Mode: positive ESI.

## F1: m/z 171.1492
89.0714	100 = C3H9N2O+ (loss of C6H10)
72.0450	93 = C3H6NO+ (loss of C6H13N)
171.1492	93 = C9H19N2O+ (precursor)
83.0862	26 = C6H11+ (loss of C3H8N2O)
100.1124	14 = C6H14N+ (loss of C3H5NO)
55.0550	12 = C4H7+ (loss of C5H12N2O)
143.0854	4
148.9770	4
69.0705	2
-> Likely formula C9H18N2O ([M+H]+, ion C9H19N2O+). (p = 0.90). RT 302 s.
Ranked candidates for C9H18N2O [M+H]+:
- 0.28 3-Cyclohexyl-1,1-dimethylurea, CN(C)C(=O)NC1CCCCC1
- 0.72 none of these

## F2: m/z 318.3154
318.3153	100 = C22H40N+ (precursor)
91.0547	98 = C7H7+
226.2527	45 = C15H32N+ (loss of C7H8)
58.0658	35 = C3H8N+
-> [M]+ of C22H40N; probably Benzalkonium, CCCCCCCCCCCCC[N+](C)(C)Cc1ccccc1 or a near isomer. Likely class: Benzene and substituted derivatives. (p = 0.79). RT 311 s.
Ranked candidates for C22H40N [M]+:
- 0.79 Benzalkonium, CCCCCCCCCCCCC[N+](C)(C)Cc1ccccc1
- 0.21 none of these

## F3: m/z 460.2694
119.0858	100 = C9H11+
135.0806	25 = C9H11O+
74.0971	13 = C4H12N+
107.0860	8 = C8H11+
218.9795	6
69.0343	5 = C4H5O+
-> The ion is C26H38NO6+. This scan alone may not settle the call. (p = 0.96). RT 309 s.
Ranked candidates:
- 0.26 CC(C)(CCCOc1ccc(OCCCC(C)(C)C(=O)O)c(-c2ccccc2)c1)C(=O)O as [M+NH4]+
- 0.06 Militarinone A, CCC(C)CC(C)C=C(C)C=CC=CC(=O)c1c(O)c(C2(O)CCC(O)CC2)cn(O)c1=O as [M+H]+
- 0.68 none of these

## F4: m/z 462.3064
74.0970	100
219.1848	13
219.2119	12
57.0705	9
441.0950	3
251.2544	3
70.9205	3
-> By mass alone: 74.0970 C4H12N+. Ranked ion formulas (unconfirmed): C23H44NO8+, score 0.15. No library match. RT 315 s.

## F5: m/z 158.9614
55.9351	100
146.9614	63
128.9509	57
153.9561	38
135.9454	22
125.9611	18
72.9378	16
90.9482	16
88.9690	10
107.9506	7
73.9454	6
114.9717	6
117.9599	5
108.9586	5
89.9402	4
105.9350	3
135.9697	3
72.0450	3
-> Reads as inorganic or metal-containing ion. (p = 0.80). RT 317 s.

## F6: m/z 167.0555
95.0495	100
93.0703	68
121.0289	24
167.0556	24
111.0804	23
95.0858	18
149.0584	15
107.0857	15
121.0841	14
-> Formula: undetermined. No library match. RT 306 s.

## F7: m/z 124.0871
124.0871	100 = C6H10N3+ (precursor)
83.0607	13 = C4H7N2+ (loss of C2H3N)
118.9632	6
112.0394	6
-> Best ion formula, uncertain: C6H10N3+. (p = 0.59). RT 308 s.

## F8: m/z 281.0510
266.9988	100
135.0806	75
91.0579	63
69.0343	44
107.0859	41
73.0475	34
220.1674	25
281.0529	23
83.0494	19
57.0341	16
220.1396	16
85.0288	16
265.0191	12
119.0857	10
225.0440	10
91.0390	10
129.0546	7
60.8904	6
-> Reads as siloxane background ion. (p = 0.95). RT 311 s.

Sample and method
Organisms in the study include: Botrytis cinerea, Bacillus subtilis
Instrument: Q Exactive HF
Method: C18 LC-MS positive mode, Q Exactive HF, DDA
Study: Botrytis-Bacillus - Interaction
